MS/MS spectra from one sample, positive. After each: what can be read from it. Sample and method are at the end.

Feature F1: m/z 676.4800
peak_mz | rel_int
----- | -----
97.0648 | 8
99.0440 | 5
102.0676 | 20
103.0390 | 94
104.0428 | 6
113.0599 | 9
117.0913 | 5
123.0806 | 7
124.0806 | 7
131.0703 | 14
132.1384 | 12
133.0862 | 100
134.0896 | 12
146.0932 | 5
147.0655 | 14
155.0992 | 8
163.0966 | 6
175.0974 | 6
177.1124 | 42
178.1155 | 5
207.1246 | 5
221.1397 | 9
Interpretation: Small ions: 133.0862 C6H13O3+, 132.1384 C7H18NO+, 131.0703 C6H11O3+, 123.0806 C8H11O+, 117.0913 C6H13O2+, 113.0599 C6H9O2+, 103.0390 C4H7O3+, 99.0440 C5H7O2+, 97.0648 C6H9O+. Often a marker: 133.0862 (polyethylene glycol unit); isomers are possible. No confident formula. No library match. RT = 331 s

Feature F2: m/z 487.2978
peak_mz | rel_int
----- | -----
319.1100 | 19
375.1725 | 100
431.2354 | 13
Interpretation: [M+H]+ of C29H43O4P; best candidate, uncertain: CC(C)(C)c1cc2c(c(C(C)(C)C)c1)OP(=O)(O)Oc1c(cc(C(C)(C)C)cc1C(C)(C)C)C2. RT = 328 s.
Structure candidates for C29H43O4P [M+H]+, most likely first: CC(C)(C)c1cc2c(c(C(C)(C)C)c1)OP(=O)(O)Oc1c(cc(C(C)(C)C)cc1C(C)(C)C)C2 54%; CC(C)(C)c1ccc2c(C(C)(C)C)c1Cc1c(C(C)(C)C)ccc(c1C(C)(C)C)OP(=O)(O)O2 4%; COP1(=O)Oc2c(cc(C(C)(C)C)cc2C(C)(C)C)-c2cc(C(C)(C)C)cc(C(C)(C)C)c2O1 4%; CC(C)(C)c1cc2c(c(C(C)(C)C)c1)Cc1c(cc(C(C)(C)C)cc1C(C)(C)C)OP(=O)(O)O2 4%; something else 34%
Peaks: m/z 319.1100 C17H20O4P+; m/z 375.1725 C21H28O4P+; m/z 431.2354 C25H36O4P+ (C4H8 lost)

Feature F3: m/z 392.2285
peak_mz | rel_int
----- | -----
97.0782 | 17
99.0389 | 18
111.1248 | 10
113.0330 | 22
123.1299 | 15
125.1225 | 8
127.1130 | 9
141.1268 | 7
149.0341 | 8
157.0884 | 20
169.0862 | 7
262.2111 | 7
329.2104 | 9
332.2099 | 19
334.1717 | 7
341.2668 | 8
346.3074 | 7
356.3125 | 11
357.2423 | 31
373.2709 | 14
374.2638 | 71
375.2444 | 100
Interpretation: Ion formula probably C18H34NO8+. A better scan would help confirm this. RT = 323 s

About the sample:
Organism or sample type: Homo sapiens
MS platform: LTQ Velos ETD
Study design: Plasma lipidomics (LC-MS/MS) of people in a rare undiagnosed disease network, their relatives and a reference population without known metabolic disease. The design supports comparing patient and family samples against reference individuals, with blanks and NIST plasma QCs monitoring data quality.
Clinical group: undiagnosed disease network participant (proband or relative)
Material: blood plasma
Method: LC-MS/MS lipidomics positive mode
Project: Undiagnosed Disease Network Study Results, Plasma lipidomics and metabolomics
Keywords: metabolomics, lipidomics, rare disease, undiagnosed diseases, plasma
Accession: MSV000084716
